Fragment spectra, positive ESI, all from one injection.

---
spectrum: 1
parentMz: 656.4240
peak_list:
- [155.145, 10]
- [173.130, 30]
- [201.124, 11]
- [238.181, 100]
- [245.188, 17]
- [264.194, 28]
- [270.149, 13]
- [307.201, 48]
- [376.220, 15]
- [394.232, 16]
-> Candidate ion formulas, none certain: C33H64NNaO8P+ 0.33. Observed at 5.5 min.

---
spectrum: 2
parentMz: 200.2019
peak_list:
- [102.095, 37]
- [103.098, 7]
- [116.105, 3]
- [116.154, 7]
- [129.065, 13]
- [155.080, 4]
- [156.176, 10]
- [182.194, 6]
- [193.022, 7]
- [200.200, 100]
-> The ion is C12H26NO+. This scan alone may not settle the call. Observed at 5.8 min.

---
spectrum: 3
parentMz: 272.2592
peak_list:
- [95.087, 39, "C7H11+"]
- [109.100, 14, "C8H13+"]
- [110.089, 8]
- [112.074, 6]
- [117.071, 6]
- [142.079, 6]
- [211.175, 5]
- [254.247, 98, "C16H32NO+"]
- [255.232, 100, "C16H31O2+"]
- [256.230, 14]
-> Ion C16H34NO2+, likely [M+H]+ of C16H33NO2; structure open. Observed at 6.2 min.
Structure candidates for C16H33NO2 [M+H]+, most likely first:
  Myristoyl Ethanolamide, CCCCCCCCCCCCCC(=O)NCCO: 30%
  N-(1-hydroxyethyl)tetradecanamide, CCCCCCCCCCCCCC(=O)NC(C)O: 3%
  N-(3-hydroxypropyl)tridecanamide, CCCCCCCCCCCCC(=O)NCCCO: 3%
  none of these: 64%

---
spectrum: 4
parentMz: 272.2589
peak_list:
- [95.087, 38]
- [97.098, 11]
- [110.108, 29]
- [141.068, 14]
- [141.129, 18]
- [144.093, 11]
- [254.246, 100, "C16H32NO+"]
- [255.233, 97, "C16H31O2+"]
- [256.124, 16]
- [256.240, 30]
-> Tentatively Myristoyl Ethanolamide, CCCCCCCCCCCCCC(=O)NCCO or a related isomer (C16H33NO2, [M+H]+). Observed at 6.3 min.
Structure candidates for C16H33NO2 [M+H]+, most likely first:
  Myristoyl Ethanolamide, CCCCCCCCCCCCCC(=O)NCCO: 18%
  none of these: 82%

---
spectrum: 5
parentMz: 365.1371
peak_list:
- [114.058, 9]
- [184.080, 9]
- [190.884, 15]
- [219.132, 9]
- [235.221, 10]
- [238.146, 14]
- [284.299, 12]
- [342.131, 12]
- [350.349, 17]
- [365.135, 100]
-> The ion is C20H22NaO5+. This ion alone may not settle the call. Observed at 6.3 min.

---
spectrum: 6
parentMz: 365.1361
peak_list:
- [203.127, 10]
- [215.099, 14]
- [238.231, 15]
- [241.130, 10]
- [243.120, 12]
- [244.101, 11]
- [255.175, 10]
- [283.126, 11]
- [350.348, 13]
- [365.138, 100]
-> The ion is C20H22NaO5+. This ion alone may not settle the call. Observed at 6.3 min.

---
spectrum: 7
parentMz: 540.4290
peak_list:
- [123.119, 7]
- [281.212, 100, "C17H29O3+"]
- [282.215, 16]
- [283.265, 17, "C18H35O2+"]
- [340.323, 47, "C21H42NO2+"]
- [341.329, 11]
- [540.430, 7, "C31H58NO6+ (precursor)"]
-> Ion formula probably C31H58NO6+. This scan alone may not settle the call. Observed at 6.9 min.

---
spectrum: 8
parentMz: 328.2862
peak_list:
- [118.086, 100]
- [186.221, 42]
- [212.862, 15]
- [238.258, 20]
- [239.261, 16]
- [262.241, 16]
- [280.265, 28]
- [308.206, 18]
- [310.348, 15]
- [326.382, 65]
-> The ion is C19H38NO3+. This scan alone may not settle the call. Some main peaks are unassigned, so the spectrum may be mixed. Observed at 6.9 min.

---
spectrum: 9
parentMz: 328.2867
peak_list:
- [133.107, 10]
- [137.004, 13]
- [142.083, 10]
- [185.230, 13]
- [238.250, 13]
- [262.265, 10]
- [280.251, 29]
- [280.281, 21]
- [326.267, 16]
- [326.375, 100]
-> Ion formula probably C19H38NO3+. This scan alone may not settle the call. Some main peaks are unassigned, so the spectrum may be mixed. Observed at 6.9 min.

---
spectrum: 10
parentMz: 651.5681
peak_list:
- [115.086, 100, "C5H11N2O+"]
- [116.070, 11, "C5H10NO2+"]
- [333.290, 13, "C21H37N2O+"]
- [351.300, 39, "C21H39N2O2+"]
- [352.292, 40]
- [369.309, 41, "C21H41N2O3+"]
- [370.323, 11]
- [387.331, 11]
- [397.343, 14, "C23H45N2O3+"]
- [651.572, 19, "C39H75N2O5+ (precursor)"]
-> Ion C39H75N2O5+, likely [M+H]+ of C39H74N2O5; structure open. Class: Carboxylic acids and derivatives. This scan alone may not settle the call. Observed at 7.3 min.
Structure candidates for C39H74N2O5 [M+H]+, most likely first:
  CCCCCCCCC=CCCCCCCCC(=O)OC(CCCCCCCCCCCCC)CC(=O)NC(CCCN)C(=O)O (in silico): 7%
  CCCCCCCCC=CCCCCCCCC(=O)OC(CCCCCCCC)CCCCCCC(=O)NC(CCCN)C(=O)O: 6%
  none of these: 87%

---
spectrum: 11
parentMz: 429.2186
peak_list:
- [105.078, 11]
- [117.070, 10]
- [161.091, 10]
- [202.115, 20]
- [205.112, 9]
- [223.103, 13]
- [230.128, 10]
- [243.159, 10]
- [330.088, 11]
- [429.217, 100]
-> Ion formula probably C30H30NaO+. This ion alone may not settle the call. Observed at 7.5 min.

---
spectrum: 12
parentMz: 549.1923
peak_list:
- [155.017, 99, "C7H7O2S+"]
- [167.993, 78, "C7H6NS2+"]
- [168.997, 20]
- [184.042, 100, "C8H10NO2S+"]
- [206.014, 12, "C9H6N2O2S+•"]
- [228.071, 85, "C10H14NO3S+"]
- [377.048, 33, "C17H17N2O2S3+"]
- [378.057, 17]
- [395.058, 92, "C17H19N2O3S3+"]
- [396.061, 33]
-> Ion C27H37N2O4S3+, likely [M+H]+ of C27H36N2O4S3; structure open. Observed at 7.7 min.

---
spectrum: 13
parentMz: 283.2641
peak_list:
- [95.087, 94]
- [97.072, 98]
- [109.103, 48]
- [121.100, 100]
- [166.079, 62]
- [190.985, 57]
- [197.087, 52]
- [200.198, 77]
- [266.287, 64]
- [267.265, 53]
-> Ion C18H35O2+, likely [M+H]+ of C18H34O2; structure open. Some main peaks are unassigned, so the spectrum may be mixed. Observed at 7.9 min.

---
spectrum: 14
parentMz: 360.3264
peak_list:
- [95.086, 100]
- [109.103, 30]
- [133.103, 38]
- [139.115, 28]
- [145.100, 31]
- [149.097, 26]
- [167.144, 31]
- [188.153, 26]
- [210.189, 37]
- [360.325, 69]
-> Fragments with one fitting formula: 149.097 C10H13O+, 109.103 C8H13+, 95.086 C7H11+. Observed at 7.9 min.

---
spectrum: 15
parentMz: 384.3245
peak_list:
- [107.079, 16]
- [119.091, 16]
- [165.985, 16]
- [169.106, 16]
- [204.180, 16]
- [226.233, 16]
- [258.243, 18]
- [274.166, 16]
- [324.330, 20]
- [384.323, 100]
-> No annotation. Observed at 8.1 min.

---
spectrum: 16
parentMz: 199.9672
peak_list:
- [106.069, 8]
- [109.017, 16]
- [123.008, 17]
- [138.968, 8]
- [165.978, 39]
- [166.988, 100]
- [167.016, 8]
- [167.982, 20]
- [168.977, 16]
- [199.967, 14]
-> The ion is C7H6NS3+. This scan alone may not settle the call. Some main peaks are unassigned, so the spectrum may be mixed. Observed at 8.1 min.

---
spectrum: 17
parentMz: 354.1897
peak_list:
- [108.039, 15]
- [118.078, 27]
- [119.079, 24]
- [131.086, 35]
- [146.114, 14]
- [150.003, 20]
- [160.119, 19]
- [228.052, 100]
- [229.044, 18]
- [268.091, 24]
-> Fragments with one fitting formula: 131.086 C10H11+. Candidate ion formulas, none certain: C18H28NO6+ 0.29. Observed at 8.3 min.

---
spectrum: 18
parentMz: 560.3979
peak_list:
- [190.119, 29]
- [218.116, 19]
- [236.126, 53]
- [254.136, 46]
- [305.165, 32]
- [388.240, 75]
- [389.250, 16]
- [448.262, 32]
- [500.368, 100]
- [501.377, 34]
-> Not annotated. Observed at 8.4 min.

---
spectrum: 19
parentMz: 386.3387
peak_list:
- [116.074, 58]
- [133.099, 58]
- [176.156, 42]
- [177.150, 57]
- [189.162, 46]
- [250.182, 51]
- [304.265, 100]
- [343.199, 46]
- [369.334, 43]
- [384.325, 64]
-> No confident match or formula. Observed at 8.4 min.

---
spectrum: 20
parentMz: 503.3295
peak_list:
- [114.059, 5]
- [153.071, 7]
- [171.127, 5]
- [175.021, 5]
- [251.045, 100, "C12H12O4P+"]
- [252.050, 16]
- [377.140, 7]
- [377.177, 22]
- [379.180, 5]
- [379.208, 11]
-> Ion formula probably C30H48O4P+. Observed at 8.5 min.
Structure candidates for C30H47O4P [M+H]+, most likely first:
  2-heptylundecyl diphenyl phosphate, CCCCCCCCCC(CCCCCCC)COP(=O)(Oc1ccccc1)Oc1ccccc1: 38%
  bis(4-nonylphenyl) hydrogen phosphate, CCCCCCCCCc1ccc(OP(=O)(O)Oc2ccc(CCCCCCCCC)cc2)cc1: 5%
  none of these: 57%

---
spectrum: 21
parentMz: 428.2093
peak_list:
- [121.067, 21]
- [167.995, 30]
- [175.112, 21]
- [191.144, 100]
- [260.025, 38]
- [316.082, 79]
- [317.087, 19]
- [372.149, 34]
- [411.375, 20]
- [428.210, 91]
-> The ion is C25H34NOS2+. This scan alone may not settle the call. Observed at 8.6 min.

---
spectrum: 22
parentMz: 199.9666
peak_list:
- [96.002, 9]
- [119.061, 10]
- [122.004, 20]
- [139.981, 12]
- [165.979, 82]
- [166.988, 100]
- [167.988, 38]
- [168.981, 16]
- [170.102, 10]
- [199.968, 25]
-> The ion is C7H6NS3+. This scan alone may not settle the call. Some main peaks are unassigned, so the spectrum may be mixed. Observed at 8.7 min.

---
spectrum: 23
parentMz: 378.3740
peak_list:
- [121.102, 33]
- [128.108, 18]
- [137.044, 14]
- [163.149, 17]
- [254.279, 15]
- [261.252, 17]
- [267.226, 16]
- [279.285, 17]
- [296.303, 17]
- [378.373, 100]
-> Ion formula probably C25H48NO+. This scan alone may not settle the call. Observed at 8.7 min.

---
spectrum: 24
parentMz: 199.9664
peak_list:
- [122.008, 5]
- [165.980, 53]
- [166.987, 100, "C7H5NS2+•"]
- [168.985, 12]
- [199.968, 5, "C7H6NS3+ (precursor)"]
-> Ion C7H6NS3+, likely [M+H]+ of C7H5NS3; structure open. This scan alone may not settle the call. Observed at 8.7 min.
Structure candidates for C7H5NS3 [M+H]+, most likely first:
  2-(disulfanyl)-1,3-benzothiazole, SSc1nc2ccccc2s1: 11%
  none of these: 89%

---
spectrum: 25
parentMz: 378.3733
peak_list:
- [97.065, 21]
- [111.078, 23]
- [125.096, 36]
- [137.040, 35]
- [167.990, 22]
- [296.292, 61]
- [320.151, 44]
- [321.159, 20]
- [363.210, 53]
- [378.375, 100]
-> Ion formula probably C25H48NO+. Some main peaks are unassigned, so the spectrum may be mixed. Observed at 8.7 min.

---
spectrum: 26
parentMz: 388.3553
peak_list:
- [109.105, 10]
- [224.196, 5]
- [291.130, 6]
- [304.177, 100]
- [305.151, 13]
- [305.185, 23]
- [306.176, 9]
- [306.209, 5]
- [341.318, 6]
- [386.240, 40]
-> Ion formula probably C26H46NO+. This scan alone may not settle the call. Observed at 8.8 min.

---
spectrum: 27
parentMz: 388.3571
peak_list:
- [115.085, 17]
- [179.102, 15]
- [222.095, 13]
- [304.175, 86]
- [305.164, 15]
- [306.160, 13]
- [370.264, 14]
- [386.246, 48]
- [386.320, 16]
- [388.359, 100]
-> Ion formula probably C26H46NO+. This scan alone may not settle the call. Some main peaks are unassigned, so the spectrum may be mixed. Observed at 8.8 min.

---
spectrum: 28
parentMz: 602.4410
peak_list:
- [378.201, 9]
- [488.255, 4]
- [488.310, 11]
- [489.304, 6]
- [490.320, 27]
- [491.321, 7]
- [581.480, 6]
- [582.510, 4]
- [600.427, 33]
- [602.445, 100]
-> Candidate ion formulas, none certain: C36H60NO6+ 0.18. Observed at 8.9 min.

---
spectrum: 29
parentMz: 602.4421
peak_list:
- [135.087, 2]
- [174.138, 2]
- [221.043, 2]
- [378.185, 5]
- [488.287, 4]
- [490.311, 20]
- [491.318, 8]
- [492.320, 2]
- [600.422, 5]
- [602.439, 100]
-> Ion formula probably C34H61NNaO6+. This scan alone may not settle the call. Observed at 8.9 min.

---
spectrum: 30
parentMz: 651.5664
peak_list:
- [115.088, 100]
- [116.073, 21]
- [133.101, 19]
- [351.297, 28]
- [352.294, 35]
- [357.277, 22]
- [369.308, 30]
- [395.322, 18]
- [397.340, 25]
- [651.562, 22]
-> Ion formula probably C39H75N2O5+. Some main peaks are unassigned, so the spectrum may be mixed. Observed at 9.1 min.

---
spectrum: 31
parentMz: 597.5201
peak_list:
- [115.088, 100]
- [116.073, 20]
- [133.100, 16]
- [237.221, 14, "C16H29O+"]
- [333.293, 13]
- [343.299, 23]
- [351.300, 52, "C21H39N2O2+"]
- [352.288, 44, "C21H38NO3+"]
- [369.312, 44, "C21H41N2O3+"]
- [597.520, 25, "C35H69N2O5+ (precursor)"]
-> Ion C35H69N2O5+, likely [M+H]+ of C35H68N2O5; structure open. Class: Carboxylic acids and derivatives. Observed at 9.2 min.
Structure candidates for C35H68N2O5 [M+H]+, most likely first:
  CCCCCCCCCCCCCC(=O)OC(CCCCCCCCCCCCC)CC(=O)NC(CCCN)C(=O)O (in silico): 16%
  none of these: 84%

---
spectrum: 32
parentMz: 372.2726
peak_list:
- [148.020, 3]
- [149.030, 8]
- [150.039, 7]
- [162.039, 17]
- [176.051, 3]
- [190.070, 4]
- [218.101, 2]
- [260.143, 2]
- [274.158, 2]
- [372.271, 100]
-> Ion formula probably C24H38NS+. This scan alone may not settle the call. Observed at 9.4 min.

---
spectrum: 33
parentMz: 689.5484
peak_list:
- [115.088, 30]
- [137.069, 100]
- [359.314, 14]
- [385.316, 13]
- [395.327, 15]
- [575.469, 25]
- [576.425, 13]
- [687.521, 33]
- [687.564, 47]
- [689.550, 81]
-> Fragments with one fitting formula: 115.088 C5H11N2O+. Observed at 9.5 min.

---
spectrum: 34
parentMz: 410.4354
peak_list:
- [124.019, 5]
- [206.102, 17]
- [284.297, 100, "C18H38NO+"]
- [285.299, 19]
- [408.429, 4]
-> Ion C27H56NO+, likely [M+H]+ of C27H55NO; structure open. This scan alone may not settle the call. Observed at 9.7 min.
Structure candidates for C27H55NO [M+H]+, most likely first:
  N-nonyloctadecanamide, CCCCCCCCCCCCCCCCCC(=O)NCCCCCCCCC: 31%
  N-(7-methyloctyl)octadecanamide, CCCCCCCCCCCCCCCCCC(=O)NCCCCCCC(C)C: 14%
  none of these: 55%

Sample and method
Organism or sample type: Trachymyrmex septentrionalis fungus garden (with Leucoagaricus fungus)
Acquired on: maXis
Latitude and longitude as deposited: 34.58 N, 78.45 W
Health: healthy
Setting: North Carolina (colony collection site)
Material: fungus garden
Extract: dichloromethane-methanol 2:1
Method: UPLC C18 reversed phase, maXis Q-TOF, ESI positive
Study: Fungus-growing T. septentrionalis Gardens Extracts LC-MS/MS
